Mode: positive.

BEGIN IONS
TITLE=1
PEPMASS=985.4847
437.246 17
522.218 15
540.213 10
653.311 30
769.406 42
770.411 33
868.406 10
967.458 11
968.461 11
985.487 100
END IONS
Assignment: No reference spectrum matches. No confident formula. Losses from the precursor: NH3 to 968.461. tR 3.3 min.

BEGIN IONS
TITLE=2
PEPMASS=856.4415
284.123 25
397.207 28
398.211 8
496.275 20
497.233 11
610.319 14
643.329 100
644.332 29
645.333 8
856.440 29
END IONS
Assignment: C37H62N9O14+; most likely C37H61N9O14 as [M+H]+. No structure assigned. Class: Carboxylic acids and derivatives. tR 3.3 min.
Chance of each structure for C37H61N9O14 [M+H]+: CCC(C)C(NC(=O)C(CCC(=O)O)NC(=O)CNC(=O)C1CCCN1C(=O)C(NC(=O)C(N)CC(N)=O)C(C)C)C(=O)NC(C(=O)NC(CCC(=O)O)C(=O)O)C(C)C (in silico) (0.07) | CC(C)CC(NC(=O)C(CCC(=O)O)NC(=O)CNC(=O)C1CCCN1C(=O)C(NC(=O)C(N)CC(N)=O)C(C)C)C(=O)NC(C(=O)NC(CCC(=O)O)C(=O)O)C(C)C (in silico) (0.04) | not listed (0.89)

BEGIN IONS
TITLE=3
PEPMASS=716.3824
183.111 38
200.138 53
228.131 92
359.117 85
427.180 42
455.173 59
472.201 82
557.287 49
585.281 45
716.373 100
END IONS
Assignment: C31H54N7O12+; most likely C31H53N7O12 as [M+H]+. No structure assigned. tR 3.7 min.
Assigned peaks: m/z 716.373 C31H54N7O12+ precursor | m/z 472.201 C19H30N5O9+ | m/z 228.131 C10H18N3O3+ | m/z 200.138 C9H18N3O2+ | m/z 183.111 C9H15N2O2+

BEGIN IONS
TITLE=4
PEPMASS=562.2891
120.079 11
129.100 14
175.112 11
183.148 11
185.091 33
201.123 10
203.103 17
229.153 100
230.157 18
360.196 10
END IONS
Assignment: C24H44N5O8S+; most likely C24H43N5O8S as [M+H]+. No structure assigned. This scan alone may not settle the call. tR 3.4 min.
Assigned peaks: m/z 229.153 C11H21N2O3+ | m/z 201.123 C9H17N2O3+ | m/z 185.091 C8H13N2O3+ | m/z 183.148 C10H19N2O+ | m/z 129.100 C6H13N2O+ | m/z 120.079 C8H10N+

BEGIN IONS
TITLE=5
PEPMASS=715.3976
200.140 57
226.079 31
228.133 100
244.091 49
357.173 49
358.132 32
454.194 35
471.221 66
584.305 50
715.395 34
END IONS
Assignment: C31H55N8O11+; most likely C31H54N8O11 as [M+H]+. No structure assigned. This scan alone may not settle the call. tR 3.6 min.
Assigned peaks: m/z 715.395 C31H55N8O11+ precursor | m/z 454.194 C17H32N3O11+ | m/z 228.133 C10H18N3O3+

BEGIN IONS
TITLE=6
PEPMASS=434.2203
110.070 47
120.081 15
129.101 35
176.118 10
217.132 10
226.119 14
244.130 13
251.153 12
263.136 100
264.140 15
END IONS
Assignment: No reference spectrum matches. No confident formula. tR 3.4 min.

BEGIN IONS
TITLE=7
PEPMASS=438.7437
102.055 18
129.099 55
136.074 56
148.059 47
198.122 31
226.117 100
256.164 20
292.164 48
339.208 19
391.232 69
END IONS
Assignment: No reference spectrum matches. No confident formula. By mass alone: 102.055 C4H8NO2+. tR 3.4 min.

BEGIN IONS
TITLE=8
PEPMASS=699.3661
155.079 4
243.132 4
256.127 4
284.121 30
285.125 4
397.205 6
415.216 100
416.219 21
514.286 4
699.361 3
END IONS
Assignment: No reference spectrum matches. Formula candidates: C38H50F3N4O5+ (score 0.38, explains 100%); C41H49F2N4O4+ (score 0.38, explains 100%). tR 3.8 min.

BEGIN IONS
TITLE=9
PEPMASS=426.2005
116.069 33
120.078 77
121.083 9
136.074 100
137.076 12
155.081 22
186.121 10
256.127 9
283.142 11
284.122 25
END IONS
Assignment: [M+H]+ of C23H27N3O5; a weak lead is Phe-Tyr-Pro, NC(Cc1ccccc1)C(=O)NC(Cc1ccc(O)cc1)C(=O)N1CCCC1C(=O)O or something close to it. Class: Carboxylic acids and derivatives. tR 3.3 min.
Chance of each structure for C23H27N3O5 [M+H]+: Phe-Tyr-Pro, NC(Cc1ccccc1)C(=O)NC(Cc1ccc(O)cc1)C(=O)N1CCCC1C(=O)O (0.61) | Tyr-Phe-Pro, NC(Cc1ccc(O)cc1)C(=O)NC(Cc1ccccc1)C(=O)N1CCCC1C(=O)O (0.09) | not listed (0.30)
Assigned peaks: m/z 284.122 C12H18N3O5+ | m/z 283.142 C17H19N2O2+ | m/z 256.127 C11H18N3O4+ | m/z 186.121 C8H16N3O2+ | m/z 155.081 C7H11N2O2+ | m/z 136.074 C8H10NO+ | m/z 120.078 C8H10N+ | m/z 116.069 C5H10NO2+

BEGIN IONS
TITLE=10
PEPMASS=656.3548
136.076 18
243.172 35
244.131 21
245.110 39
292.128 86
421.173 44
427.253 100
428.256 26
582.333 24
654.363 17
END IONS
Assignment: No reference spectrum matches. Formula candidates: C33H55NO10P+ (score 0.15, explains 92%). tR 3.6 min.

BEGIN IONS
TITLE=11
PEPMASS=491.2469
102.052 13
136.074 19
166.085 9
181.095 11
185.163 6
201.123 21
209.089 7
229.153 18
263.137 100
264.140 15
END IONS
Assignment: Best ion formula, uncertain: C24H35N4O7+. tR 3.4 min.
Assigned peaks: m/z 263.137 C14H19N2O3+ | m/z 229.153 C11H21N2O3+ | m/z 209.089 C10H13N2O3+ | m/z 201.123 C9H17N2O3+ | m/z 185.163 C10H21N2O+ | m/z 181.095 C9H13N2O2+ | m/z 166.085 C9H12NO2+ | m/z 136.074 C8H10NO+

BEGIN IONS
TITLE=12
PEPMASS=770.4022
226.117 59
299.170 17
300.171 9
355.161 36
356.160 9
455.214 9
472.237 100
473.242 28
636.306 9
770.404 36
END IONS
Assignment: Best ion formula, uncertain: C33H56N9O12+. tR 3.3 min.
Assigned peaks: m/z 770.404 C33H56N9O12+ precursor | m/z 226.117 C10H16N3O3+

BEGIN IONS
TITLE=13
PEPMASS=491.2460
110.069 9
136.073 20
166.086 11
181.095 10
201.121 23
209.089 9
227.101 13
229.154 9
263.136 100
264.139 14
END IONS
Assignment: C24H35N4O7+; most likely C24H34N4O7 as [M+H]+. No structure assigned. tR 3.4 min.
Chance of each structure for C24H34N4O7 [M+H]+: CC(C)C(NC(=O)C(N)CCC(=O)O)C(=O)N1CCCC1C(=O)NC(Cc1ccccc1)C(=O)O (in silico) (0.11) | CCC(C)C(NC(=O)C(N)CC(=O)O)C(=O)N1CCCC1C(=O)NC(Cc1ccccc1)C(=O)O (0.10) | not listed (0.79)
Assigned peaks: m/z 263.136 C14H19N2O3+ | m/z 227.101 C10H15N2O4+ | m/z 209.089 C10H13N2O3+ | m/z 201.121 C9H17N2O3+ | m/z 181.095 C9H13N2O2+ | m/z 166.086 C9H12NO2+ | m/z 110.069 C5H8N3+

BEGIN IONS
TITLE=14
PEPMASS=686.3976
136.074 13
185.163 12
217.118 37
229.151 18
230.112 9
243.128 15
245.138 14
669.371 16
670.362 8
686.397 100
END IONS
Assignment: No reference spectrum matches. No confident formula. Losses from the precursor: NH3 to 669.371. tR 3.7 min.

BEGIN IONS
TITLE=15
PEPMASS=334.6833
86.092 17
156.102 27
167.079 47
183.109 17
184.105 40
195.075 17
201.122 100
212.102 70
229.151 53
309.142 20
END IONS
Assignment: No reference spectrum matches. No confident formula. tR 3.5 min.

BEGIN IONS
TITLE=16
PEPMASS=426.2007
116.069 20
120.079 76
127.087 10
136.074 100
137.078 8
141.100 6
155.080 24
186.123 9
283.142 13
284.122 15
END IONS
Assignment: [M+H]+ of C23H27N3O5; a weak lead is Phe-Tyr-Pro, NC(Cc1ccccc1)C(=O)NC(Cc1ccc(O)cc1)C(=O)N1CCCC1C(=O)O or something close to it. Class: Carboxylic acids and derivatives. tR 3.3 min.
Chance of each structure for C23H27N3O5 [M+H]+: Phe-Tyr-Pro, NC(Cc1ccccc1)C(=O)NC(Cc1ccc(O)cc1)C(=O)N1CCCC1C(=O)O (0.60) | Tyr-Phe-Pro, NC(Cc1ccc(O)cc1)C(=O)NC(Cc1ccccc1)C(=O)N1CCCC1C(=O)O (0.09) | not listed (0.31)
Assigned peaks: m/z 284.122 C12H18N3O5+ | m/z 186.123 C8H16N3O2+ | m/z 155.080 C7H11N2O2+ | m/z 141.100 C7H13N2O+ | m/z 136.074 C8H10NO+ | m/z 127.087 C6H11N2O+ | m/z 120.079 C8H10N+ | m/z 116.069 C5H10NO2+

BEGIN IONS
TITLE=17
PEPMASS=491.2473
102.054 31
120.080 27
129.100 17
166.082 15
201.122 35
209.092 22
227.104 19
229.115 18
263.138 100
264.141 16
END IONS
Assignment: Best ion formula, uncertain: C24H35N4O7+. tR 3.3 min.
Chance of each structure for C24H34N4O7 [M+H]+: CCC(C)C(NC(=O)C(N)CC(=O)O)C(=O)N1CCCC1C(=O)NC(Cc1ccccc1)C(=O)O (0.23) | not listed (0.77)
Assigned peaks: m/z 227.104 C15H15O2+ | m/z 201.122 C9H17N2O3+ | m/z 129.100 C6H13N2O+ | m/z 120.080 C8H10N+ | m/z 102.054 C4H8NO2+

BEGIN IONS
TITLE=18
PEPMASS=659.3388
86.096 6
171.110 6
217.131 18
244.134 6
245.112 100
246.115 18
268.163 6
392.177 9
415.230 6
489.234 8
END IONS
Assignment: [M+H]+ of C32H46N6O9; probably CC(NC(=O)C(N)C(C)C)C(=O)N1CCCC1C(=O)NC(Cc1ccccc1)C(=O)N1CCCC1C(=O)NC(CCC(=O)O)C(=O)O or a near isomer. Class: Carboxylic acids and derivatives. tR 3.5 min.
Chance of each structure for C32H46N6O9 [M+H]+: CC(NC(=O)C(N)C(C)C)C(=O)N1CCCC1C(=O)NC(Cc1ccccc1)C(=O)N1CCCC1C(=O)NC(CCC(=O)O)C(=O)O (0.77) | not listed (0.23)
Assigned peaks: m/z 268.163 C13H22N3O3+ | m/z 217.131 C13H17N2O+ | m/z 86.096 C5H12N+

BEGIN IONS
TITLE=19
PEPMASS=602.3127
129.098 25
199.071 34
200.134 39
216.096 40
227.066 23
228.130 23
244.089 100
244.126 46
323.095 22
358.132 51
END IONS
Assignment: C25H44N7O10+; most likely C25H43N7O10 as [M+H]+. No structure assigned. This scan alone may not settle the call. tR 3.5 min.

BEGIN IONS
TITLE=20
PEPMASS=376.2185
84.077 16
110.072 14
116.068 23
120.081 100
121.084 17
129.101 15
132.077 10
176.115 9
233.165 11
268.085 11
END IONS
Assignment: Best ion formula, uncertain: C20H30N3O4+. The call may need more than this one scan. tR 3.4 min.
Assigned peaks: m/z 176.115 C10H14N3+ | m/z 132.077 C4H10N3O2+ | m/z 129.101 C6H13N2O+ | m/z 120.081 C8H10N+

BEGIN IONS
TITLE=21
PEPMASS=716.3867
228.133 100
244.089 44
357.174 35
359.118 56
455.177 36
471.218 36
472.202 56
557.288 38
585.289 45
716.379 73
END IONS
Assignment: C31H54N7O12+; most likely C31H53N7O12 as [M+H]+. No structure assigned. tR 3.7 min.
Assigned peaks: m/z 716.379 C31H54N7O12+ precursor | m/z 472.202 C19H30N5O9+ | m/z 455.177 C19H27N4O9+ | m/z 228.133 C10H18N3O3+

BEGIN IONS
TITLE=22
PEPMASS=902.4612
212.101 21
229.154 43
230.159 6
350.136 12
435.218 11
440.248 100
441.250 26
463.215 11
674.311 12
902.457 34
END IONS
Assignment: [M+H]+ of C42H63N9O13; a weak lead is CCC(C)C(NC(=O)C1CCCN1C(=O)C(CC(N)=O)NC(=O)C1CCCN1C(=O)C(NC(=O)C(CC(=O)O)NC(=O)C(CO)NC(=O)C(N)Cc1ccccc1)C(C)CC)C(=O)O or something close to it. Class: Peptidomimetics. tR 3.8 min.
Chance of each structure for C42H63N9O13 [M+H]+: CCC(C)C(NC(=O)C1CCCN1C(=O)C(CC(N)=O)NC(=O)C1CCCN1C(=O)C(NC(=O)C(CC(=O)O)NC(=O)C(CO)NC(=O)C(N)Cc1ccccc1)C(C)CC)C(=O)O (0.28) | not listed (0.72)
Assigned peaks: m/z 902.457 C42H64N9O13+ precursor | m/z 229.154 C11H21N2O3+ | m/z 212.101 C9H14N3O3+

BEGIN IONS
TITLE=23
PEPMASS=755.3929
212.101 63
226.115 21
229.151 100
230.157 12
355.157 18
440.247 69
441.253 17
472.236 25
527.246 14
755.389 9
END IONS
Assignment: C33H55N8O12+; most likely C33H54N8O12 as [M+H]+. No structure assigned. tR 3.5 min.
Assigned peaks: m/z 755.389 C33H55N8O12+ precursor | m/z 212.101 C9H14N3O3+

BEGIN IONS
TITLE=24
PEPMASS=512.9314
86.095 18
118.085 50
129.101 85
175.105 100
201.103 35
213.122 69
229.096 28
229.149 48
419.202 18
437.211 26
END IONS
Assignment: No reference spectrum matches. No confident formula. By mass alone: 118.085 C5H12NO2+, 86.095 C5H12N+. tR 3.3 min.

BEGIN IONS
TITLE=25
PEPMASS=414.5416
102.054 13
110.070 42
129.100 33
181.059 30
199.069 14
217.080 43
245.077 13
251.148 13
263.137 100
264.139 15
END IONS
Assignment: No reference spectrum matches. No confident formula. By mass alone: 102.054 C4H8NO2+. tR 3.6 min.

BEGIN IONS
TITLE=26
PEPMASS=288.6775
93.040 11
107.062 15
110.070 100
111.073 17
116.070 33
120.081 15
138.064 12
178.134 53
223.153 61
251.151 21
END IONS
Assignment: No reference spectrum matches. No confident formula. tR 3.5 min.

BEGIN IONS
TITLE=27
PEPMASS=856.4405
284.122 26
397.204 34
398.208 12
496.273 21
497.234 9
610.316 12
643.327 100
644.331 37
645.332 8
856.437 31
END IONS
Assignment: C37H62N9O14+; most likely C37H61N9O14 as [M+H]+. No structure assigned. Class: Carboxylic acids and derivatives. tR 3.3 min.
Chance of each structure for C37H61N9O14 [M+H]+: CCC(C)C(NC(=O)C(CCC(=O)O)NC(=O)CNC(=O)C1CCCN1C(=O)C(NC(=O)C(N)CC(N)=O)C(C)C)C(=O)NC(C(=O)NC(CCC(=O)O)C(=O)O)C(C)C (in silico) (0.07) | CC(C)CC(NC(=O)C(CCC(=O)O)NC(=O)CNC(=O)C1CCCN1C(=O)C(NC(=O)C(N)CC(N)=O)C(C)C)C(=O)NC(C(=O)NC(CCC(=O)O)C(=O)O)C(C)C (in silico) (0.04) | not listed (0.89)

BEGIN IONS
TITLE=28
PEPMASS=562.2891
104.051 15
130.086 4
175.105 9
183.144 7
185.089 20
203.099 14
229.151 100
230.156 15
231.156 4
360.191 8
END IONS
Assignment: C24H44N5O8S+; most likely C24H43N5O8S as [M+H]+. No structure assigned. tR 3.5 min.
Assigned peaks: m/z 229.151 C11H21N2O3+ | m/z 185.089 C8H13N2O3+ | m/z 175.105 C7H15N2O3+ | m/z 104.051 C4H10NS+

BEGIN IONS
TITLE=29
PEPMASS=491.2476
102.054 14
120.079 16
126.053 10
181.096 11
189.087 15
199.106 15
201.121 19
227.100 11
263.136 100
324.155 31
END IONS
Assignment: Best ion formula, uncertain: C24H35N4O7+. tR 3.3 min.
Chance of each structure for C24H34N4O7 [M+H]+: CCC(C)C(NC(=O)C(N)CC(=O)O)C(=O)N1CCCC1C(=O)NC(Cc1ccccc1)C(=O)O (0.23) | not listed (0.77)
Assigned peaks: m/z 263.136 C14H19N2O3+ | m/z 227.100 C10H15N2O4+ | m/z 201.121 C9H17N2O3+ | m/z 199.106 C9H15N2O3+ | m/z 189.087 C7H13N2O4+ | m/z 181.096 C9H13N2O2+ | m/z 126.053 C6H8NO2+ | m/z 120.079 C8H10N+ | m/z 102.054 C4H8NO2+

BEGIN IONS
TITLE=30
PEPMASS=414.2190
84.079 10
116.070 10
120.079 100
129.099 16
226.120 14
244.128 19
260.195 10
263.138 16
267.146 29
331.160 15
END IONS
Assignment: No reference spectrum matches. No confident formula. By mass alone: 116.070 C5H10NO2+, 84.079 C5H10N+. tR 3.4 min.

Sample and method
Organism or sample type: Mus musculus
Acquired on: maXis
Study design: Fecal cultures were incubated with microbially conjugated bile acids (amino acid conjugates of Gly, Ile, Leu, Phe, Tyr) at three concentrations. Blanks, extraction blanks, no-sample wells and unexposed fecal samples serve as controls.
Preparation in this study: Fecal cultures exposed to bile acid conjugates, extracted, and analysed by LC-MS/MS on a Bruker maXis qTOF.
Sample metadata: treatment: Tyr-conjugated bile acid; method: LC-MS maXis; dose: 50 uM; material: fecal culture
Data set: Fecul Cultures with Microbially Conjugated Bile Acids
